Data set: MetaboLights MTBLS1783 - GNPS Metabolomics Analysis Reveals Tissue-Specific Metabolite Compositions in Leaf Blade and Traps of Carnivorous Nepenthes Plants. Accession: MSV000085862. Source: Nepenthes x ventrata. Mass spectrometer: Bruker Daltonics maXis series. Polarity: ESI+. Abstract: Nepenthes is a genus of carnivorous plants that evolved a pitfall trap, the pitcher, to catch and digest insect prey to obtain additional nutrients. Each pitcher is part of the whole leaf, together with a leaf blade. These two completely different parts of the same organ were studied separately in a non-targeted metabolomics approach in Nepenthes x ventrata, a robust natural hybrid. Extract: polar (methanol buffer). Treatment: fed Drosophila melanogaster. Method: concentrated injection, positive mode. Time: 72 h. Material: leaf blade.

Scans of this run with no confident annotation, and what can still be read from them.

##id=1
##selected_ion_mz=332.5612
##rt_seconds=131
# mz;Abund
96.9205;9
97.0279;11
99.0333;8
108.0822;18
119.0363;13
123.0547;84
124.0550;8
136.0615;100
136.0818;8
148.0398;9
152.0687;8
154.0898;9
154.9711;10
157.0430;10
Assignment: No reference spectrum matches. No confident formula. Small ions: 123.0547 C6H7N2O+, 97.0279 C5H5O2+.

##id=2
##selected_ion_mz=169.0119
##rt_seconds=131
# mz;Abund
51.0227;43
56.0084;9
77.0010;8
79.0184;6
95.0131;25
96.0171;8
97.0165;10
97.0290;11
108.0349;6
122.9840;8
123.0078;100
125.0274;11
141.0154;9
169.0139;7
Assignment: C7H5O5+; most likely C7H4O5 as [M+H]+. No structure assigned. This scan alone may not settle the call. (p = 0.87).
Structure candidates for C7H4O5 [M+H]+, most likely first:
  3-(2,5-dioxofuran-3-yl)prop-2-enoic acid, O=C(O)C=CC1=CC(=O)OC1=O, p=17%
  6-formyl-4-oxopyran-2-carboxylic acid, O=Cc1cc(=O)cc(C(=O)O)o1, p=6%
  O=Cc1cc(C(=O)O)oc(=O)c1 (in silico), p=4%
  O=Cc1ccc(C(=O)O)oc1=O (in silico), p=3%
  something else, p=70%
Peak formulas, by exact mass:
  51.0227 C4H3+
  79.0184 C5H3O+
  95.0131 C5H3O2+
  97.0290 C5H5O2+
  169.0139 C7H5O5+ precursor

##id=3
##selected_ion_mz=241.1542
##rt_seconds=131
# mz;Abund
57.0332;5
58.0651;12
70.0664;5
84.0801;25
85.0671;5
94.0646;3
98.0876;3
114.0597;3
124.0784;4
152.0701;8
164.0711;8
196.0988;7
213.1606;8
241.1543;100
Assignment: Tentative composition C12H21N2O3+.

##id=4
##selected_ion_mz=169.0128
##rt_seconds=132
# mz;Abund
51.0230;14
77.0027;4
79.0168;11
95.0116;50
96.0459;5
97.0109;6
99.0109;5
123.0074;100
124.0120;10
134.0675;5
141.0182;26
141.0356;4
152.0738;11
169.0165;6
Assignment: C7H5O5+; most likely C7H4O5 as [M+H]+. No structure assigned. This scan alone may not settle the call. (p = 0.82).
Structure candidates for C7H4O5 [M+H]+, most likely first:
  6-hydroxy-3,4-dioxocyclohexa-1,5-diene-1-carboxylic acid, O=C(O)C1=CC(=O)C(=O)C=C1O, p=9%
  O=C(O)c1ccc(O)c2ooc12, p=8%
  6-formyl-4-oxopyran-2-carboxylic acid, O=Cc1cc(=O)cc(C(=O)O)o1, p=3%
  3-(2,5-dioxofuran-3-yl)prop-2-enoic acid, O=C(O)C=CC1=CC(=O)OC1=O, p=3%
  something else, p=77%
Peak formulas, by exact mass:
  51.0230 C4H3+
  79.0168 C5H3O+
  95.0116 C5H3O2+
  141.0182 C6H5O4+

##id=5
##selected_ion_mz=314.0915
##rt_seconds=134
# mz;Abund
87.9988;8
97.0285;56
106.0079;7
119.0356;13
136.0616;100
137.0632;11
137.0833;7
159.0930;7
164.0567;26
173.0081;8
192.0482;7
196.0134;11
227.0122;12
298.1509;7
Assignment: Tentative composition C11H16N5O4S+. (p = 0.59).
Structure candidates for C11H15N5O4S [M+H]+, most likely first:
  5'-Deoxy-5'-(methylsulfinyl)adenosine, C[S+]([O-])CC1OC(n2cnc3c(N)ncnc32)C(O)C1O, p=14%
  Nc1ncnc2c1ncn2C1OC(COCS)C(O)C1O, p=4%
  something else, p=82%
Peak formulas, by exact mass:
  97.0285 C5H5O2+
  119.0356 C5H3N4+
  136.0616 C5H6N5+
  164.0567 C6H6N5O+
  227.0122 C8H7N2O4S+

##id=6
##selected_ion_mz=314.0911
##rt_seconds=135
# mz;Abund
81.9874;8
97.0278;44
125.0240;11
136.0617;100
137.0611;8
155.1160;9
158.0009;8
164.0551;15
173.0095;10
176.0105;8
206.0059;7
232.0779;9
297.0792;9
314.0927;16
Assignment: Tentative composition C11H16N5O4S+. (p = 0.60).
Structure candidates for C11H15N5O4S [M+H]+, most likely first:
  5'-Deoxy-5'-(methylsulfinyl)adenosine, C[S+]([O-])CC1OC(n2cnc3c(N)ncnc32)C(O)C1O, p=14%
  Nc1ncnc2c1ncn2C1OC(COCS)C(O)C1O, p=7%
  CSC1(n2cnc3c(N)ncnc32)OC(CO)C(O)C1O, p=4%
  something else, p=75%
Peak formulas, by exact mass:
  97.0278 C5H5O2+
  125.0240 C6H5O3+
  136.0617 C5H6N5+
  158.0009 C4H4N3O2S+
  314.0927 C11H16N5O4S+ precursor

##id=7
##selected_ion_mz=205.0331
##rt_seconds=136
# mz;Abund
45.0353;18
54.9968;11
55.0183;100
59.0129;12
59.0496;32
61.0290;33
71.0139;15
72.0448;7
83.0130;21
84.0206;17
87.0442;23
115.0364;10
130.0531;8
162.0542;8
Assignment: Tentative composition C7H9O7+. (p = 0.84).
Peak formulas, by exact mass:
  55.0183 C3H3O+
  59.0129 C2H3O2+
  59.0496 C3H7O+
  61.0290 C2H5O2+
  83.0130 C4H3O2+
  87.0442 C4H7O2+

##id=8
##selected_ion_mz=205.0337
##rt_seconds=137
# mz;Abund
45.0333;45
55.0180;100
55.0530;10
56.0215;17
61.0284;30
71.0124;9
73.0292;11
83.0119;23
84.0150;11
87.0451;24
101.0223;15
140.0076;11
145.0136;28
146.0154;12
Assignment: C7H9O7+; most likely C7H8O7 as [M+H]+. No structure assigned. (p = 0.83).
Structure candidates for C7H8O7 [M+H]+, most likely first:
  COC(=O)C(O)C1COC(=O)C(=O)O1 (in silico), p=8%
  dimethyl 2-oxo-1,3-dioxolane-4,5-dicarboxylate, COC(=O)C1OC(=O)OC1C(=O)OC, p=6%
  COC(=O)C1OC(=O)C(=O)OC1CO (in silico), p=3%
  something else, p=83%
Peak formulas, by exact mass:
  45.0333 C2H5O+
  55.0180 C3H3O+
  61.0284 C2H5O2+
  71.0124 C3H3O2+
  73.0292 C3H5O2+
  83.0119 C4H3O2+
  101.0223 C4H5O3+
  145.0136 C5H5O5+

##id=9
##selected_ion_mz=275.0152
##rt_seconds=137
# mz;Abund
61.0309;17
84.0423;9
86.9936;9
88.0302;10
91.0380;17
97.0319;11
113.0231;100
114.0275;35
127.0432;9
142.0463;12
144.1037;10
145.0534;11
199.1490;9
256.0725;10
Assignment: C8H12KO8+; most likely C8H12O8 as [M+K]+. No structure assigned. This ion alone may not settle the call. (p = 0.85).
Peak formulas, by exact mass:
  91.0380 C3H7O3+
  113.0231 C5H5O3+

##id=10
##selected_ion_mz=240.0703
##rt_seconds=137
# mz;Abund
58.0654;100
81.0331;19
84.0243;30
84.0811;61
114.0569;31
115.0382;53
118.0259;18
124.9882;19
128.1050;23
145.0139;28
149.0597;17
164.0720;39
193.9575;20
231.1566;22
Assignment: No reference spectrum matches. Ranked ion formulas (unconfirmed): C7H14NO8+ (score 0.15, explains 37%). Small ions: 84.0811 C5H10N+, 81.0331 C5H5O+, 58.0654 C3H8N+. Often a marker: 84.0811 (lysine or pipecolate immonium); isomers are possible.

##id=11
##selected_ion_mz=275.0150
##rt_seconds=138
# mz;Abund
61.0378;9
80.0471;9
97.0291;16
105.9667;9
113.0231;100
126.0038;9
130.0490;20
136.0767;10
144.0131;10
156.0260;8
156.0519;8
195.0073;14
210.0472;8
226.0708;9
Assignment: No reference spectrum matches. No confident formula. Small ions: 130.0490 C5H8NO3+, 113.0231 C5H5O3+.

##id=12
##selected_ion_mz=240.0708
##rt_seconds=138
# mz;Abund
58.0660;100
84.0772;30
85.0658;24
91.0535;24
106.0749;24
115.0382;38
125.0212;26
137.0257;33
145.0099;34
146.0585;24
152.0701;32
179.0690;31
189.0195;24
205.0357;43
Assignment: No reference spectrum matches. No confident formula.

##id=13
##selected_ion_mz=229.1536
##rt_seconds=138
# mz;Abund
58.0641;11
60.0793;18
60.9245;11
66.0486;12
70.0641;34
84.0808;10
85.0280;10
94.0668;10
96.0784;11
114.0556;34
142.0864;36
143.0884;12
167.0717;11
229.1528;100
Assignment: Tentative composition C11H21N2O3+.

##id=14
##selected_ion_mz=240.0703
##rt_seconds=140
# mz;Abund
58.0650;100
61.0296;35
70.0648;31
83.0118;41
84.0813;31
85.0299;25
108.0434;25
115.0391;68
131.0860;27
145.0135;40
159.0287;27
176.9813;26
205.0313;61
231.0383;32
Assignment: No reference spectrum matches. No confident formula. Small ions: 115.0391 C5H7O3+, 70.0648 C4H8N+, 58.0650 C3H8N+. Often a marker: 70.0648 (proline immonium); isomers are possible.

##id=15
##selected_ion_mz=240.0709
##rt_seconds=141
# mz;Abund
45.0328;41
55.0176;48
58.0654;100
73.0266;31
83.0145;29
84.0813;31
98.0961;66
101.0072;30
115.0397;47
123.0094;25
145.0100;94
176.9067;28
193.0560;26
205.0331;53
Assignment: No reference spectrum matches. No confident formula. Neutral losses: H2O + NH3 to 205.0331. Small ions: 58.0654 C3H8N+, 45.0328 C2H5O+.

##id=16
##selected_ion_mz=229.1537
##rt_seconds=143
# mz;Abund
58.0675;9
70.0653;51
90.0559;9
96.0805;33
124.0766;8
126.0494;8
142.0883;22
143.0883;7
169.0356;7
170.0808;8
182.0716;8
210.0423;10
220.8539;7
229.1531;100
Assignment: C11H21N2O3+; most likely C11H20N2O3 as [M+H]+. No structure assigned.

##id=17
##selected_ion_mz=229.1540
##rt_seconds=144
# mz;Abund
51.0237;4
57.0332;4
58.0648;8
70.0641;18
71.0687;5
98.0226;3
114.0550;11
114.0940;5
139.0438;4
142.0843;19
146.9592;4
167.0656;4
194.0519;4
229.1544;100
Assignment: Ion formula C11H21N2O3+; adduct and structure open. This scan alone may not settle the call.

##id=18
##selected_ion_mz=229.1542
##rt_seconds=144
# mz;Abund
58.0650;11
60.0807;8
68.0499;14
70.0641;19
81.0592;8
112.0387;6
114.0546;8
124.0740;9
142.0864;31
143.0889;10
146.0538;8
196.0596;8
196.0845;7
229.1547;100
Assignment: Tentative composition C11H21N2O3+. (p = 0.64).
Peak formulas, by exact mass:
  58.0650 C3H8N+
  60.0807 C3H10N+
  68.0499 C4H6N+
  70.0641 C4H8N+
  112.0387 C5H6NO2+
  114.0546 C5H8NO2+
  142.0864 C7H12NO2+
  229.1547 C11H21N2O3+ precursor

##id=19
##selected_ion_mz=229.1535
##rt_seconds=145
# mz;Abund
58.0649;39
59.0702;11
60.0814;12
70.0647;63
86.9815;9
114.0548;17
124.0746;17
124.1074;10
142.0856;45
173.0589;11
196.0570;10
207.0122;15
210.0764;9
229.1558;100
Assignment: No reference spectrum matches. Ranked ion formulas (unconfirmed): C11H21N2O3+ (score 0.12, explains 34%). Small ions: 114.0548 C5H8NO2+, 70.0647 C4H8N+, 58.0649 C3H8N+. Often a marker: 70.0647 (proline immonium); isomers are possible.

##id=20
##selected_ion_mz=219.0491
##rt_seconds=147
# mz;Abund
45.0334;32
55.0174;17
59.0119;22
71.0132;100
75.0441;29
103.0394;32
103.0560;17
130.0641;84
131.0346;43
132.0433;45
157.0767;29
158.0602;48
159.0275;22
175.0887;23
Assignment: Tentative composition C8H11O7+. This scan alone may not settle the call.

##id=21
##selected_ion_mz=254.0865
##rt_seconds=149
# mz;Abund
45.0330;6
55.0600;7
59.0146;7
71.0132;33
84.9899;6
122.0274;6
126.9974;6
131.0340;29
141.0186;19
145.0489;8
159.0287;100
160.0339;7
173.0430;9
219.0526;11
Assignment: Tentative composition C8H16NO8+. This scan alone may not settle the call. (p = 0.88).
Peak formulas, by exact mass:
  45.0330 C2H5O+
  71.0132 C3H3O2+
  131.0340 C5H7O4+
  141.0186 C6H5O4+
  145.0489 C6H9O4+
  159.0287 C6H7O5+

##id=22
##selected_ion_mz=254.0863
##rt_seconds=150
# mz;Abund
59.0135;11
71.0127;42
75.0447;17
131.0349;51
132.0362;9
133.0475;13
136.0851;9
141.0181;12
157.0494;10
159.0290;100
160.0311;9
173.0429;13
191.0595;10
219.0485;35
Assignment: Tentative composition C8H16NO8+. This scan alone may not settle the call. (p = 0.88).
Peak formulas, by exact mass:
  59.0135 C2H3O2+
  71.0127 C3H3O2+
  75.0447 C3H7O2+
  141.0181 C6H5O4+
  157.0494 C7H9O4+
  159.0290 C6H7O5+
  219.0485 C8H11O7+

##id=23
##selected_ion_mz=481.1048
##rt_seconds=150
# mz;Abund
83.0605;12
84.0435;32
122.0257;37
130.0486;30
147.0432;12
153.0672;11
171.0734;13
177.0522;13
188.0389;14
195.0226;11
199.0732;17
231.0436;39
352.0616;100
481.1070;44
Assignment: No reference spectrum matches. No confident formula. Small ions: 83.0605 C4H7N2+.

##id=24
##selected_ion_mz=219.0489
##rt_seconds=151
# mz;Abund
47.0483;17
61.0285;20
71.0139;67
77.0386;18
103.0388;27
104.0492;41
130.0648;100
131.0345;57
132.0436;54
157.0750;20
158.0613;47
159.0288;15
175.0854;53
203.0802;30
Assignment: Tentative composition C8H11O7+. Much of the strong signal is not assigned to this ion.

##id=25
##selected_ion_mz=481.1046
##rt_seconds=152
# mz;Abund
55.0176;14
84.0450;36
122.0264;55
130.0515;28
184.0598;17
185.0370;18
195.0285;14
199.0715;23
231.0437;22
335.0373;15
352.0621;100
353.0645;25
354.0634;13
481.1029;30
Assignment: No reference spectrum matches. No confident formula. Neutral losses: C5H7NO3 to 352.0621. Small ions: 55.0176 C3H3O+.

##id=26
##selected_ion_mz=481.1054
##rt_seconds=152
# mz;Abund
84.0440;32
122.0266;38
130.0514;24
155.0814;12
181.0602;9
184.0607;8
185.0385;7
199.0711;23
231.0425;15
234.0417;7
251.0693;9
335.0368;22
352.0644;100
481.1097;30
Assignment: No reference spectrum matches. No confident formula. Neutral losses: C5H7NO3 to 352.0644. Small ions: 155.0814 C7H11N2O2+, 84.0440 C4H6NO+. Often a marker: 84.0440 (glutamate or glutamine fragment); isomers are possible.

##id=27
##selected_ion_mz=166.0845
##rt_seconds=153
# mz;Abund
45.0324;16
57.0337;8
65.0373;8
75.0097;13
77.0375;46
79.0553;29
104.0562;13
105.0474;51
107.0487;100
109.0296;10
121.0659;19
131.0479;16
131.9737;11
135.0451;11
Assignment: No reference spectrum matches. No confident formula. Neutral losses: H2O + NH3 to 131.0479. Small ions: 107.0487 C7H7O+, 57.0337 C3H5O+.

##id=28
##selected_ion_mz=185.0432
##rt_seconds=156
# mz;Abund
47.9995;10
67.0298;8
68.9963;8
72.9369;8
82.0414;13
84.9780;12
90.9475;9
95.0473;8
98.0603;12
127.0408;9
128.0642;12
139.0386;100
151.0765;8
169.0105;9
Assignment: Tentative composition C8H9O5+. (p = 0.69).
Peak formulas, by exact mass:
  47.9995 C4+•
  68.9963 C3HO2+
  139.0386 C7H7O3+

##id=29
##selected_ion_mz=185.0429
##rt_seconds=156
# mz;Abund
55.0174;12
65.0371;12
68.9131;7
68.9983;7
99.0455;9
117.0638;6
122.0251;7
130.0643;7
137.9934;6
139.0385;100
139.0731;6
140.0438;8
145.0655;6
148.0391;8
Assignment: C8H9O5+; most likely C8H8O5 as [M+H]+. No structure assigned. This scan alone may not settle the call. (p = 0.85).
Peak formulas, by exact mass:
  55.0174 C3H3O+
  139.0385 C7H7O3+
